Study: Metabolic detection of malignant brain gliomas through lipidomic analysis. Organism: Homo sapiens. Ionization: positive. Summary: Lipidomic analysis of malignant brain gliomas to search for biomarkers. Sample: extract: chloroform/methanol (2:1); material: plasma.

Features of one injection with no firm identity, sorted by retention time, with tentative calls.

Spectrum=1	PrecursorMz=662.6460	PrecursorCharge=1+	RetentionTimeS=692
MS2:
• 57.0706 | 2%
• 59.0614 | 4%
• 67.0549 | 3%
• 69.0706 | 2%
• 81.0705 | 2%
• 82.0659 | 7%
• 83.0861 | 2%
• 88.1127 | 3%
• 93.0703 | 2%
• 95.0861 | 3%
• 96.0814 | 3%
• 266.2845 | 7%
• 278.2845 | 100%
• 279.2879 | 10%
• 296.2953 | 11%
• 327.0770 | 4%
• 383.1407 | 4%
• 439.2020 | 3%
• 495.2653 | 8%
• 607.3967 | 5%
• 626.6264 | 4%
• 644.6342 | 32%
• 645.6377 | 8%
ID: Fragment formulas: 644.6342 C43H82NO2+, 296.2953 C19H38NO+, 278.2845 C19H36N+. Tentatively the lipid Cer 43:2;O2 (C43H83NO3, [M+H]+).

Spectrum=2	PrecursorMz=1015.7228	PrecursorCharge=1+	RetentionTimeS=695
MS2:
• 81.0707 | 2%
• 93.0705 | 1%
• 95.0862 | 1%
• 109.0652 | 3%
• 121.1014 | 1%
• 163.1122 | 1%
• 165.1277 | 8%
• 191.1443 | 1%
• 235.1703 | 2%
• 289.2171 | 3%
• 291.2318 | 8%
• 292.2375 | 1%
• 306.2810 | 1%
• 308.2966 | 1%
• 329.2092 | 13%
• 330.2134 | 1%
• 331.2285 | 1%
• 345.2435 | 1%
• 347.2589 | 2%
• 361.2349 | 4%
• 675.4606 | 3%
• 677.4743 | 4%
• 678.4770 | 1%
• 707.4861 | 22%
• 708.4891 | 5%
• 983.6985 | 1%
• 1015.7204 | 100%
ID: Small ions: 109.0652 C7H9O+, 95.0862 C7H11+, 93.0705 C7H9+, 81.0707 C6H9+. No formula scored well. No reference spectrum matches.

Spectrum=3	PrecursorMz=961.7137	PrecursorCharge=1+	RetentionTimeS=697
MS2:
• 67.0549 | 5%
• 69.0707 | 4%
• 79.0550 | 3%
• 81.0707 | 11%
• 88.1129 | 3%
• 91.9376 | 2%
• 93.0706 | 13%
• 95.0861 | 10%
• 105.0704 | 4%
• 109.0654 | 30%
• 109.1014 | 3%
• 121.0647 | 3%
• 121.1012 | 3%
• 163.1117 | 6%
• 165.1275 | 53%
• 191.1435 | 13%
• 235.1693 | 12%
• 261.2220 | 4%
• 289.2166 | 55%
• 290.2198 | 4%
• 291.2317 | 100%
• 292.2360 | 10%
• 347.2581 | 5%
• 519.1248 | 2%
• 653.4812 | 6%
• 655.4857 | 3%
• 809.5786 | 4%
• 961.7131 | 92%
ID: Small ions: 109.0654 C7H9O+, 95.0861 C7H11+, 93.0706 C7H9+, 81.0707 C6H9+, 67.0549 C5H7+. No formula scored well. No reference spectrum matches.

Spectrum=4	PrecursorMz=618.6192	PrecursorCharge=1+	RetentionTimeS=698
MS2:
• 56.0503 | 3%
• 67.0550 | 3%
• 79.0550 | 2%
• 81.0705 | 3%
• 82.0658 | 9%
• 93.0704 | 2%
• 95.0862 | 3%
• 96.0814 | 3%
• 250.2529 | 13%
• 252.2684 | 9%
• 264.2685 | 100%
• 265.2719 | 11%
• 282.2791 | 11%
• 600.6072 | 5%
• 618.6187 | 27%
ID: Fragments: 250.2529 C17H32N+, 82.0658 C5H8N+. The ion is C41H80NO2+.

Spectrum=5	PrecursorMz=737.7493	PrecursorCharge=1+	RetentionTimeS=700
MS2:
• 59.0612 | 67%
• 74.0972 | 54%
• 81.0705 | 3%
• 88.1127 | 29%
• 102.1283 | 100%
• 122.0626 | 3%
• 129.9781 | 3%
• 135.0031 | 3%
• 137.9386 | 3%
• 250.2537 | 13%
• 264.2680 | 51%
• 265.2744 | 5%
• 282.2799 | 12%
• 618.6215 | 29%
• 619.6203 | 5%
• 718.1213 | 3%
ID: Ranked ion formulas (unconfirmed): C47H97N2O3+ (score 0.82, explains 60%). The first would be C47H96N2O3 as [M+H]+. Assuming C47H97N2O3+: assigned ions: 102.1283 C6H16N+, 59.0612 C2H7N2+. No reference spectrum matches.

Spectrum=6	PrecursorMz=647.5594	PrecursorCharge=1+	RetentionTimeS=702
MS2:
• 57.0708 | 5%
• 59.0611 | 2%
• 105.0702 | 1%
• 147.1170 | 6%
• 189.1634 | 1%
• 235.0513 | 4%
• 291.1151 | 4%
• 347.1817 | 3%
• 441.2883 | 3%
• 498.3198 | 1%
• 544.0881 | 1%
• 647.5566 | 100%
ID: Small ions: 147.1170 C11H15+, 105.0702 C8H9+, 59.0611 C2H7N2+, 57.0708 C4H9+. No formula scored well. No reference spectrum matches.

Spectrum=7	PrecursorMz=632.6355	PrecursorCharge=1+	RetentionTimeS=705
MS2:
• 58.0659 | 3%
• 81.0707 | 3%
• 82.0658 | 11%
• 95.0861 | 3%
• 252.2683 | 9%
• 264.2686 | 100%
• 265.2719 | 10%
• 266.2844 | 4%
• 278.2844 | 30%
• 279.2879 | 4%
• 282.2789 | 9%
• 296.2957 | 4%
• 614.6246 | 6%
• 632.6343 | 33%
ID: Fragments: 614.6246 C42H80NO+, 278.2844 C19H36N+, 82.0658 C5H8N+. The ion is C42H82NO2+.

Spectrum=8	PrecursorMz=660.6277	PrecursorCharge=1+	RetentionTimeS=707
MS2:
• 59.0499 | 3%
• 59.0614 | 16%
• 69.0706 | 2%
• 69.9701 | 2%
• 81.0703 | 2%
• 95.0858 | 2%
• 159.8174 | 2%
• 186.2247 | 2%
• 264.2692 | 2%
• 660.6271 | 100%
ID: The ion is C41H83NNaO3+. This ion alone may not settle the call.

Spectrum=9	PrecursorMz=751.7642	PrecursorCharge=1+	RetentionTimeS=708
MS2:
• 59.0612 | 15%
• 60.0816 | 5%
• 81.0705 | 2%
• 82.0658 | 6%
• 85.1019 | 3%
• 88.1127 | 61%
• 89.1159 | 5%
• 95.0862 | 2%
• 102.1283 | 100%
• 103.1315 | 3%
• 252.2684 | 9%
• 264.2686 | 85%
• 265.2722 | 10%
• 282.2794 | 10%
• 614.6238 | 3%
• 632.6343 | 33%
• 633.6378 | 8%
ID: Likely formula C48H95NO3 ([M+NH4]+, ion C48H99N2O3+). A better scan would help confirm this.

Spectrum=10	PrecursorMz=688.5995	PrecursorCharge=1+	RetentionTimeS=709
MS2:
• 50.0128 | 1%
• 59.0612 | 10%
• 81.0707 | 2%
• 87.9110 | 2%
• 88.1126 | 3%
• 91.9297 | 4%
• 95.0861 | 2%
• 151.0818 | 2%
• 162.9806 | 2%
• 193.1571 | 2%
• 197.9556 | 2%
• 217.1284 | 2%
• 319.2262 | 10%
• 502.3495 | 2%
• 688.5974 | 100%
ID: Small ions: 95.0861 C7H11+, 88.1126 C5H14N+, 81.0707 C6H9+, 59.0612 C2H7N2+. No formula scored well. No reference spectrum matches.

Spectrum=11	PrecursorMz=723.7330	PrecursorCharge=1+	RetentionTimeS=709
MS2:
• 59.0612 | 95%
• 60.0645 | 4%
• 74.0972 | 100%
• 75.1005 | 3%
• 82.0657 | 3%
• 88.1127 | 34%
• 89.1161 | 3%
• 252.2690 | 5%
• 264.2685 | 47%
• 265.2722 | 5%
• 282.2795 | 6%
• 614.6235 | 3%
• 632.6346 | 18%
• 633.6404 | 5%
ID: Fragments: 282.2795 C18H36NO+, 252.2690 C17H34N+, 88.1127 C5H14N+, 74.0972 C4H12N+, 59.0612 C2H7N2+. Likely the lipid Cer 46:1;O2 (C46H91NO3, [M+NH4]+).

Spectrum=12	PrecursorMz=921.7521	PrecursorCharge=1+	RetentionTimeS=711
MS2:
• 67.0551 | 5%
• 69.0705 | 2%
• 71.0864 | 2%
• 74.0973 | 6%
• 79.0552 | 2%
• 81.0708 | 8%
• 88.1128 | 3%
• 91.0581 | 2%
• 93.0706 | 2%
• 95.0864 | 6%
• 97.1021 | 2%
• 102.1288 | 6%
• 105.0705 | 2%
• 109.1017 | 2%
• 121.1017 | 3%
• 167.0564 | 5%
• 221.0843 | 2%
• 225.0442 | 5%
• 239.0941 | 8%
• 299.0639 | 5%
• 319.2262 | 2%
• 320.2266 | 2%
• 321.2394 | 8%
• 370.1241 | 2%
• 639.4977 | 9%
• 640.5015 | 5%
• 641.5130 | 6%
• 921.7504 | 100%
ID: Small ions: 102.1288 C6H16N+, 95.0864 C7H11+, 81.0708 C6H9+, 74.0973 C4H12N+, 67.0551 C5H7+. No formula scored well. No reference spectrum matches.

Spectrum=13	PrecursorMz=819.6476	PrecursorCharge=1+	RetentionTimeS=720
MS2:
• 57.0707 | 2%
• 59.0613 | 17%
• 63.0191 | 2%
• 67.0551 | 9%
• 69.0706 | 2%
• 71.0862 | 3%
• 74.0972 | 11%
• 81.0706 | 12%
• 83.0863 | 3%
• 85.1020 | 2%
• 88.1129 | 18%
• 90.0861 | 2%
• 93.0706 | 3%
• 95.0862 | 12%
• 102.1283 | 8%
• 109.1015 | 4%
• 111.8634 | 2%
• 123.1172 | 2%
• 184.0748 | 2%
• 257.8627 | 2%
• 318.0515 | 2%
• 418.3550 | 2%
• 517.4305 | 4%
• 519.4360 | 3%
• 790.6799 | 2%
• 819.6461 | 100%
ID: Small ions: 95.0862 C7H11+, 88.1129 C5H14N+, 81.0706 C6H9+, 74.0972 C4H12N+, 59.0613 C2H7N2+. No formula scored well. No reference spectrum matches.

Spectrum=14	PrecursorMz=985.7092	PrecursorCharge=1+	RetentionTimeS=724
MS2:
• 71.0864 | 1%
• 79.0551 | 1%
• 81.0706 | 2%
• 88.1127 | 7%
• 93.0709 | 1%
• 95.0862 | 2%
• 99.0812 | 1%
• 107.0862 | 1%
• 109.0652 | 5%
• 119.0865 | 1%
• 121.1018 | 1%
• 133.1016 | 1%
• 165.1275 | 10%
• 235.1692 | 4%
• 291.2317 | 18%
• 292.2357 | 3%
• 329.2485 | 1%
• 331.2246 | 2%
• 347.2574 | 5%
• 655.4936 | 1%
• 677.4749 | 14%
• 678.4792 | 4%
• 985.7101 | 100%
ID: Likely formula C60H98O9 ([M+Na]+, ion C60H98NaO9+). This ion alone may not settle the call.

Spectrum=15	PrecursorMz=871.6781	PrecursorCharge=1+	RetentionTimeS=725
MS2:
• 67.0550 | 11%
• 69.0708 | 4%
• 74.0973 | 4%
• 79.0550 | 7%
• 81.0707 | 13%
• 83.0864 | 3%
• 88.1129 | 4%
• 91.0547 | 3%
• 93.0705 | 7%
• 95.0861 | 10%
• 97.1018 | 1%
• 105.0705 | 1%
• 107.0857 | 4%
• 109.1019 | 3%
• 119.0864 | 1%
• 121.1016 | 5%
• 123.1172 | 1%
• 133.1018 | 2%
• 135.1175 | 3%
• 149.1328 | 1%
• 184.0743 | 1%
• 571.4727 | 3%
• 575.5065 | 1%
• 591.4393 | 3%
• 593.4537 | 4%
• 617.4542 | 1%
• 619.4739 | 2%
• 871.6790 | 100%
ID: Tentative composition C55H92NaO6+.

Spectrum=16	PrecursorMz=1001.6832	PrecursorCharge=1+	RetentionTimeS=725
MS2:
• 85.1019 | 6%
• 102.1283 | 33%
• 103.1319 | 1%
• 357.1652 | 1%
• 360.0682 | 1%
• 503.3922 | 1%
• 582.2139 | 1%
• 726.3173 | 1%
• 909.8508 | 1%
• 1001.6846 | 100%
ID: Tentative composition C60H98KO9+. This ion alone may not settle the call.

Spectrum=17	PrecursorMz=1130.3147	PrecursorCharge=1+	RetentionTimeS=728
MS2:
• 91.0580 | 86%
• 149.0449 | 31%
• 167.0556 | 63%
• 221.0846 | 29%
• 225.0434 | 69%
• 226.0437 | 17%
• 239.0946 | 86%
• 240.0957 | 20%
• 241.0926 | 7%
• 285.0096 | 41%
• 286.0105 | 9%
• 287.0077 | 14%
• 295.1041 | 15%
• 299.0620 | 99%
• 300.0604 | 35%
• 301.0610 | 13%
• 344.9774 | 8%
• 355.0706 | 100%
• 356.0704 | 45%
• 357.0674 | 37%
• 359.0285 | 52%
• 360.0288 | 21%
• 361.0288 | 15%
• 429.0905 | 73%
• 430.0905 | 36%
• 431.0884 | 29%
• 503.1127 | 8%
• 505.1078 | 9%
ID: Reads as siloxane background ion.

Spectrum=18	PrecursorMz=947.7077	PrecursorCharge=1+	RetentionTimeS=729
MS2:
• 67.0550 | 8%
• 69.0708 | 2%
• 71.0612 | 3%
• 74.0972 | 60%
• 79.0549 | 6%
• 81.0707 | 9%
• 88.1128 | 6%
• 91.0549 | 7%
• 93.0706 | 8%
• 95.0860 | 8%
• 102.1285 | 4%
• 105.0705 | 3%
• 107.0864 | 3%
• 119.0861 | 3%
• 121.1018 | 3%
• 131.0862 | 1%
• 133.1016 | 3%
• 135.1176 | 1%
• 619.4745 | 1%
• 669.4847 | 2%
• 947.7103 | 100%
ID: Fragments: 81.0707 C6H9+, 67.0550 C5H7+. Tentative composition C61H96NaO6+.

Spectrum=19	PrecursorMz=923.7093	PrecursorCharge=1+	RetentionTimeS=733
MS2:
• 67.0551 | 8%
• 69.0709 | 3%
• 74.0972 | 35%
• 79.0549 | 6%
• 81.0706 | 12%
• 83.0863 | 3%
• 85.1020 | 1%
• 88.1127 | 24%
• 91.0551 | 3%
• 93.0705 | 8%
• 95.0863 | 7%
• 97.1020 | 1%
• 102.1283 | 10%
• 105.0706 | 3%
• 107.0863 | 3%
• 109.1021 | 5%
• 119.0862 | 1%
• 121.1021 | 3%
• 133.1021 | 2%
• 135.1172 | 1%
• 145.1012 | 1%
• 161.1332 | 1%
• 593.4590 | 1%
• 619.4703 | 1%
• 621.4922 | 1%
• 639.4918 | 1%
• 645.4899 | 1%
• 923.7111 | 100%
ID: Fragments: 109.1021 C8H13+, 95.0863 C7H11+, 93.0705 C7H9+, 81.0706 C6H9+, 79.0549 C6H7+, 67.0551 C5H7+. Tentative composition C59H96NaO6+.
